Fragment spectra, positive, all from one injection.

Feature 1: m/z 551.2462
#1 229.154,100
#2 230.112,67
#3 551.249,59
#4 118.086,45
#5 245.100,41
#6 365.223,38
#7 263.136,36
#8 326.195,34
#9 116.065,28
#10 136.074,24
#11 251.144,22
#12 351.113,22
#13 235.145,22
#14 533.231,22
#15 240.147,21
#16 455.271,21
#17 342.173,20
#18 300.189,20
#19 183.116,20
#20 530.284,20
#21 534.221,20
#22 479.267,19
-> Neutral losses: NH3 to 534.221. Fragments with one fitting formula: 118.086 C5H12NO2+. No confident formula. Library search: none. Eluted at 234 s.

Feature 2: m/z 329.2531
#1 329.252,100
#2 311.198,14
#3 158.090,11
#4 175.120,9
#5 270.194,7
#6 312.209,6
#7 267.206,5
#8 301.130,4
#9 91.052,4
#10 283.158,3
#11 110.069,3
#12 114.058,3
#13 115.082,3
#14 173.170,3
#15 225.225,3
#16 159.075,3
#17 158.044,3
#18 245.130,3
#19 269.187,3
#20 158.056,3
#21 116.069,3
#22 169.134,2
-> The ion is C16H33N4O3+. A better scan would help confirm this. Eluted at 237 s.

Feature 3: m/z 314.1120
#1 314.113,100 "C16H16N3O4+ (precursor)"
#2 175.108,28
#3 185.070,22 "C11H9N2O+ (loss of C5H7NO3)"
#4 167.059,18 "C11H7N2+ (loss of C5H9NO4)"
#5 112.075,17 "C6H10NO+"
#6 213.063,11 "C12H9N2O2+ (loss of C4H7NO2)"
#7 268.105,11 "C15H14N3O2+ (loss of CH2O2)"
#8 250.099,8 "C15H12N3O+ (loss of CH2O2 + H2O)"
#9 297.215,7
#10 296.109,5
#11 129.102,4
#12 214.068,4
#13 176.105,4
#14 296.901,3
#15 116.067,3
#16 120.067,3 "C4H10NO3+ (loss of C12H6N2O)"
#17 302.200,3
#18 213.026,2
#19 252.068,2 "C15H10NO3+ (loss of CH6N2O)"
#20 195.060,2
#21 113.068,2
#22 270.902,2
-> C16H16N3O4+; most likely C16H15N3O4 as [M+H]+. No structure assigned. A better scan would help confirm this. Confidence 0.76. Eluted at 239 s.

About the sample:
Organism: Staphylococcus epidermidis
Acquired on: maXis
Study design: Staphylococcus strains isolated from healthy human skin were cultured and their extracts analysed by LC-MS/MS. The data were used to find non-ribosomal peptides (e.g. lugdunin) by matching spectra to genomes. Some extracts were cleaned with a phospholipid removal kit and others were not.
Medium: Tryptic Soy Broth
Material: bacterial culture supernatant extract
Setting: healthy human skin isolate
Extract: methanol
Title: Staphylococcus healthy skin isolates
